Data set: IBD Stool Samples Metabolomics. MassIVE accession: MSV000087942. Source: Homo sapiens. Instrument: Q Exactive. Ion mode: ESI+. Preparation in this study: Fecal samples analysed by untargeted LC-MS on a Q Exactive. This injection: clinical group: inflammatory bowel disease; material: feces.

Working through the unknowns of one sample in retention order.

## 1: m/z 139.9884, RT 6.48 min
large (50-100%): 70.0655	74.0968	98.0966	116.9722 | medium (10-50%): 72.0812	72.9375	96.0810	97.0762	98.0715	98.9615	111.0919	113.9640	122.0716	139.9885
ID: Reads as inorganic or metal-containing ion. This scan alone may not settle the call. Estimated probability 0.78.

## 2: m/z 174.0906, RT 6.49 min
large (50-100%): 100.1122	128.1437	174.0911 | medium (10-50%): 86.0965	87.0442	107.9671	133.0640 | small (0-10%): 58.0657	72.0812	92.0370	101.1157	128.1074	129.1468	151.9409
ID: Small ions: 100.1122 C6H14N+, 86.0965 C5H12N+, 72.0812 C4H10N+, 58.0657 C3H8N+. No confident formula. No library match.

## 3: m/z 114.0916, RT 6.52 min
large (50-100%): 114.0916 [C6H12NO+ precursor] | medium (10-50%): 70.0655 [C4H8N+ (loss of C2H4O)]	71.0294	72.0811 [C4H10N+ (loss of C2H2O)]	73.0763	74.0968	83.0606	96.0809 [C6H10N+ (loss of H2O)] | small (0-10%): 55.0548 [C4H7+ (loss of C2H5NO)]	58.0656 [C3H8N+ (loss of C3H4O)]	79.0545 [C6H7+ (loss of H2O + NH3)]	86.0841	97.0762	98.0966
ID: Likely formula C6H11NO ([M+H]+, ion C6H12NO+). Estimated probability 0.75.

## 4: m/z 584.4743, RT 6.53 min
large (50-100%): 89.0599 [C4H9O2+]	133.0863 [C6H13O3+] | medium (10-50%): 177.1127 [C8H17O4+]	371.2283 [C16H35O9+] | small (0-10%): 67.8968	93.1297	105.0700 [C8H9+]	134.0901	195.1030 [C11H15O3+]	283.1508	313.1667	470.8080	475.0415
ID: [M+NH4]+ of C30H62O9; a weak lead is CCCCCCCCCCCCCCOCCOCCOCCOCCOCCOCCOCCOCCO or something close to it. Class: Organooxygen compounds. Estimated probability 0.59.
Chance of each structure for C30H62O9 [M+NH4]+: CCCCCCCCCCCCCCOCCOCCOCCOCCOCCOCCOCCOCCO: 0.59 | none of these: 0.41

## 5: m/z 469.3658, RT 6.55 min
large (50-100%): 469.3659 [C29H50NaO3+ precursor] | medium (10-50%): 133.0864	179.1048 [C9H16NaO2+]	184.8896 | small (0-10%): 52.0182	67.0547 [C5H7+]	72.8979	89.0599	165.1639 [C12H21+]	428.7681	453.3330
ID: Likely formula C29H50O3 ([M+Na]+, ion C29H50NaO3+). Estimated probability 0.70.

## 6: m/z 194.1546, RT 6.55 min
large (50-100%): 135.1172 [C10H15+ (loss of C2H5NO)] | medium (10-50%): 89.0599	124.0876	135.0445	194.1546 [C12H20NO+ precursor] | small (0-10%): 60.0450 [C2H6NO+ (loss of C10H14)]	93.0702 [C7H9+ (loss of C5H11NO)]	107.0706	107.0859 [C8H11+ (loss of C4H9NO)]	133.0865	136.1208	149.0602	149.9618	152.1440 [C10H18N+ (loss of C2H2O)]
ID: Tentative composition C12H20NO+. The call may need more than this one scan. Estimated probability 0.73.

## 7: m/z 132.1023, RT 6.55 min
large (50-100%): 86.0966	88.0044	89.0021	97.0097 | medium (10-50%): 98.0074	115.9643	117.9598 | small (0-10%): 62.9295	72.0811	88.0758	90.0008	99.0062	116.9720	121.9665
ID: Ion formula C6H14NO2+; adduct and structure open. Much of the strong signal is not assigned to this ion.

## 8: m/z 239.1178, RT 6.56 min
large (50-100%): 239.1181 [C15H15N2O+ precursor] | medium (10-50%): 89.0599	90.9768	146.0604 [C9H8NO+ (loss of C6H7N)]	147.0683 [C9H9NO+•]	198.0918 [C13H12NO+ (loss of C2H3N)] | small (0-10%): 100.1121	118.0655 [C8H8N+ (loss of C7H7NO)]	121.1016	123.0807 [C8H11O+ (loss of C7H4N2)]	133.0863	135.1174	160.0761 [C10H10NO+ (loss of C5H5N)]	211.1234 [C14H15N2+ (loss of CO)]
ID: Tentative composition C15H15N2O+. The call may need more than this one scan. Estimated probability 0.84.

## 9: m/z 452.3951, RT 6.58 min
large (50-100%): 89.0599	133.0863	239.1493 [C10H23O6+] | small (0-10%): 57.0704	71.0859	90.0632	134.0894	151.0969 [C6H15O4+]	177.1126	184.8896	195.1233	240.1521	385.1795	444.7711
ID: [M+NH4]+ of C24H50O6; probably CCCCCCCCCCCCCCOCCOCCOCCOCCOCCO or a near isomer. Estimated probability 0.74.
Chance of each structure for C24H50O6 [M+NH4]+: CCCCCCCCCCCCCCOCCOCCOCCOCCOCCO: 0.74 | none of these: 0.26

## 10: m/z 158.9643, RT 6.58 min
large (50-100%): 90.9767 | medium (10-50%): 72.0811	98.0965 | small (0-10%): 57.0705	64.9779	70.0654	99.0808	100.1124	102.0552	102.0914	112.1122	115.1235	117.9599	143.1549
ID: Reads as inorganic or metal-containing ion. This scan alone may not settle the call. Estimated probability 0.78.

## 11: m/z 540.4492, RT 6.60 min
large (50-100%): 89.0599	133.0863 | medium (10-50%): 64.9779	177.1125	200.9530	327.2017 [C14H31O8+] | small (0-10%): 90.9767	91.8882	91.8907	134.0898	239.1481	401.6650	505.1610	535.8498
ID: Likely formula C28H58O8 ([M+NH4]+, ion C28H62NO8+). This scan alone may not settle the call. Estimated probability 0.76.
Chance of each structure for C28H58O8 [M+NH4]+: CCCCCCCCCCCCCCOCCOCCOCCOCCOCCOCCOCCO: 0.43 | none of these: 0.57

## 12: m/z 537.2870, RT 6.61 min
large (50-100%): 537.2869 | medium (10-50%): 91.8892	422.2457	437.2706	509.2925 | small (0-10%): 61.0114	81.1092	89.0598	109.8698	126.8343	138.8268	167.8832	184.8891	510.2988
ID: Tentative composition C33H37N4O3+. This scan alone may not settle the call.

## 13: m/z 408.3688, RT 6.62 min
large (50-100%): 89.0598	195.1234 [C8H19O5+] | medium (10-50%): 133.0863 | small (0-10%): 57.0704	71.0859	90.0632	107.0705 [C4H11O3+]	134.0897	151.0967 [C6H15O4+]	177.1126	196.1270	199.1591	250.1783
ID: [M+NH4]+ of C22H46O5; a weak lead is 2-[2-[2-(2-tetradecoxyethoxy)ethoxy]ethoxy]ethanol, CCCCCCCCCCCCCCOCCOCCOCCOCCO or something close to it. Class: Organooxygen compounds. Estimated probability 0.64.
Chance of each structure for C22H46O5 [M+NH4]+: 2-[2-[2-(2-tetradecoxyethoxy)ethoxy]ethoxy]ethanol, CCCCCCCCCCCCCCOCCOCCOCCOCCO: 0.64 | none of these: 0.36

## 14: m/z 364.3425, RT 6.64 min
large (50-100%): 89.0598	151.0968 [C6H15O4+] | medium (10-50%): 133.0863 | small (0-10%): 57.0704	71.0859	73.0288	90.0633	90.9768	97.0650	107.0704 [C4H11O3+]	152.1000	159.9677	184.8896	248.2014
ID: [M+NH4]+ of C20H42O4; a weak lead is 2-[2-(2-tetradecoxyethoxy)ethoxy]ethanol, CCCCCCCCCCCCCCOCCOCCOCCO or something close to it. Class: Organooxygen compounds. Estimated probability 0.52.
Chance of each structure for C20H42O4 [M+NH4]+: 2-[2-(2-tetradecoxyethoxy)ethoxy]ethanol, CCCCCCCCCCCCCCOCCOCCOCCO: 0.52 | 2-[2-(2-tetradecan-2-yloxyethoxy)ethoxy]ethanol, CCCCCCCCCCCCC(C)OCCOCCOCCO: 0.05 | none of these: 0.43

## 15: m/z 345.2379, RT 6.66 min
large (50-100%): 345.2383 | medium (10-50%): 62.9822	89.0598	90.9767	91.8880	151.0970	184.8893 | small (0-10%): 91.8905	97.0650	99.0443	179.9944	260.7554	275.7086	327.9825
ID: Small ions: 151.0970 C6H15O4+, 99.0443 C5H7O2+, 97.0650 C6H9O+, 89.0598 C4H9O2+. No confident formula. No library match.
